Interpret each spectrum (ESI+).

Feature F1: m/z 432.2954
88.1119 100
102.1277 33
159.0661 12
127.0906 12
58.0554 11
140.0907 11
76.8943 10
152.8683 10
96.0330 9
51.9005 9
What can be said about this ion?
Small ions: 159.0661 C8H7N4+, 102.1277 C6H16N+, 88.1119 C5H14N+. Tentative formulas, best first: C22H42NO7+, score 0.13. It comes off at 20.5 min. Energy setting: 30.

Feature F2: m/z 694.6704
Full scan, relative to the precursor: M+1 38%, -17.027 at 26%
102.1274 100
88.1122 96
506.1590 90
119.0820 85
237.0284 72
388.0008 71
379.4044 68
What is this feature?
Tentative composition C44H88NO4+. Some main peaks are unassigned, so the spectrum may be mixed. It comes off at 20.5 min. Energy setting: 30.

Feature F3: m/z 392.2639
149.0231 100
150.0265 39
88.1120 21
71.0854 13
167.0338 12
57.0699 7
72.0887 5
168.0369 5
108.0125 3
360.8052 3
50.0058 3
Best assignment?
Tentative composition C19H38NO7+. Another ion of the same compound would help confirm this. (p = 0.73) The spectrum may be mixed. It comes off at 20.5 min. Energy setting: 30.

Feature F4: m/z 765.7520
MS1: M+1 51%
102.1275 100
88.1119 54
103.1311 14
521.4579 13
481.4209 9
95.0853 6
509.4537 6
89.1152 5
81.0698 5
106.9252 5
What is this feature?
Small ions: 102.1275 C6H16N+, 95.0853 C7H11+, 88.1119 C5H14N+, 81.0698 C6H9+. It comes off at 20.5 min. Energy setting: 30.

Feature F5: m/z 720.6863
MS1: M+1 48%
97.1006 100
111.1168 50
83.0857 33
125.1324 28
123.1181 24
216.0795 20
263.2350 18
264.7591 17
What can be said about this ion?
The ion is C46H90NO4+. This scan alone may not settle the call. (p = 0.93). It comes off at 20.5 min. Energy setting: 30.

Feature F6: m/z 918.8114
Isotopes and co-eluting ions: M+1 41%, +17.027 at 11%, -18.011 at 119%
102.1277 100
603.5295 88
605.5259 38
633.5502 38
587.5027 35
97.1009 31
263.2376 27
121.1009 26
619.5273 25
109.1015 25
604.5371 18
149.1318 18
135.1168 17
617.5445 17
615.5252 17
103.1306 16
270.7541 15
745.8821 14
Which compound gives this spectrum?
The ion is C57H108NO7+. It comes off at 20.5 min. Energy setting: 30.

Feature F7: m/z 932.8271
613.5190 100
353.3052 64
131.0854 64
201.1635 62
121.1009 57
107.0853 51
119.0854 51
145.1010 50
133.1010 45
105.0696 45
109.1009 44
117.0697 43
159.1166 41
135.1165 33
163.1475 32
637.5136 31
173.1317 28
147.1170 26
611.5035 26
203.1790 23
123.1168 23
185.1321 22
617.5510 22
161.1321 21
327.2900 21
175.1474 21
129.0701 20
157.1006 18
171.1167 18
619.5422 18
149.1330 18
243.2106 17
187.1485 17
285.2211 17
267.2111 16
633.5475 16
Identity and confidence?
Small ions: 145.1010 C11H13+, 133.1010 C10H13+, 131.0854 C10H11+, 121.1009 C9H13+, 119.0854 C9H11+, 109.1009 C8H13+, 107.0853 C8H11+, 105.0696 C8H9+. The spectrum may be mixed. It comes off at 20.5 min. Energy setting: 30.

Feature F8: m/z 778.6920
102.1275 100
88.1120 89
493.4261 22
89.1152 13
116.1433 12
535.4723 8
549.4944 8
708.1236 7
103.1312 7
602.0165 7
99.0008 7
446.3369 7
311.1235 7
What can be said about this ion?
Tentative composition C48H92NO6+. Class: Glycerolipids. (p = 0.89) The spectrum may be mixed. It comes off at 20.5 min. Energy setting: 30.

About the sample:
Acquired on: Thermo Orbitrap ID-X Tribrid
Study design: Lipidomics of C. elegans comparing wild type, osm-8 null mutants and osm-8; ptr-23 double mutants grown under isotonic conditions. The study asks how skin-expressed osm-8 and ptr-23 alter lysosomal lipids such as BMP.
Method: positive mode lipidomics, C18
Run type: pooled QC
This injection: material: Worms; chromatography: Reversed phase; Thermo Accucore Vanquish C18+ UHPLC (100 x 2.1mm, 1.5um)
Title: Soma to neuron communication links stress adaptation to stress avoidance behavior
